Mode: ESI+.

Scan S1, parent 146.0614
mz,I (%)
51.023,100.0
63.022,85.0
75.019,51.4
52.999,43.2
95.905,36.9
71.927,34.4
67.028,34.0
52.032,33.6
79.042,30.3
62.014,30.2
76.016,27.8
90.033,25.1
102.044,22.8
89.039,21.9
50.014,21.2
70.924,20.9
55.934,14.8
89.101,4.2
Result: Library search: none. No formula scored well. Fragments with one fitting formula: 89.039 C7H5+, 51.023 C4H3+. It comes off at 33 s.

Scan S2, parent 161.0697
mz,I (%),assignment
51.023,100.0,C4H3+
63.022,63.9,C5H3+ (loss of C4H6N2O)
72.934,46.3,
77.038,45.2,C6H5+ (loss of C3H4N2O)
66.019,33.3,
92.036,33.1,
107.046,23.0,
56.963,21.5,
106.063,19.7,
55.030,19.6,C2H3N2+
53.002,18.9,C3HO+
78.042,18.4,
67.039,18.2,
52.032,17.0,
92.046,16.7,
75.009,16.6,
52.019,12.4,C3H2N+
53.037,12.1,C4H5+
Result: Best ion formula, uncertain: C9H9N2O+. Another ion of the same compound would help confirm this. (p = 0.67). It comes off at 38 s.

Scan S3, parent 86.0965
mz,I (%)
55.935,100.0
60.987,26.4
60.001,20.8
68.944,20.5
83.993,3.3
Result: Best ion formula, uncertain: C5H12N+. Much of the strong signal is not assigned to this ion. It comes off at 48 s.

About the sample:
Sample origin: Antarctic bacteria
MS platform: Agilent QTOF
Study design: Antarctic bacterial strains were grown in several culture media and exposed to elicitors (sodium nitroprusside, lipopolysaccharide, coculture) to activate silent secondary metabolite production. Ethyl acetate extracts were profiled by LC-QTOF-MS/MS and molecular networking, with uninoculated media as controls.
This injection: medium: ISP4
Title: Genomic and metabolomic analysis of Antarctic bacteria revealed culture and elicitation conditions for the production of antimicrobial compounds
Tags: Metabolome, Antarctic, Bacteria
